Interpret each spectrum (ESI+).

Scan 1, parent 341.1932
95.086 / 0.034, 109.102 / 0.036,
121.102 / 0.025, 123.082 / 0.045,
135.132 / 0.024, 137.097 / 0.028,
149.136 / 0.032, 263.163 / 0.029,
291.160 / 0.038, 305.213 / 0.049,
306.178 / 0.033, 309.167 / 0.895 = C15H26NaO5+ (CH4O lost),
310.126 / 0.030, 324.133 / 0.029,
341.195 / 1.000 = C16H30NaO6+ precursor
Best ion formula, uncertain: C16H30NaO6+. (p = 0.83). It comes off at 8.8 min.

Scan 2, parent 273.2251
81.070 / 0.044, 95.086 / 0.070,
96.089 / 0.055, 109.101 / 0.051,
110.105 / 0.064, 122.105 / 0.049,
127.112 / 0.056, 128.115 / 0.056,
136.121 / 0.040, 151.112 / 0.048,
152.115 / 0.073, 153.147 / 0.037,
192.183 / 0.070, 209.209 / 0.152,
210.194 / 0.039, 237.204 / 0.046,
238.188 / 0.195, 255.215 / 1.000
The ion is C15H30NO3+. The selected precursor is its M+1 isotope peak. It comes off at 8.8 min.

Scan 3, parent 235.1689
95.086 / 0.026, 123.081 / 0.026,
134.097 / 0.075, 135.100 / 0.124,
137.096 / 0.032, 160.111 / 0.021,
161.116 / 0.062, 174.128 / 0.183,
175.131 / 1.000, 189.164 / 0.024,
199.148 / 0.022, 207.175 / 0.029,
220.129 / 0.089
Best ion formula, uncertain: C15H23O2+. Some main peaks are unassigned, so the spectrum may be mixed. It comes off at 8.9 min.

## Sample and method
Source given for the study: environmental samples
Instrument: Q Exactive
Sample: method: acidic mobile phase; setting: surface seawater, pier; material: seawater dissolved organic matter
Title: 2D-DOM I
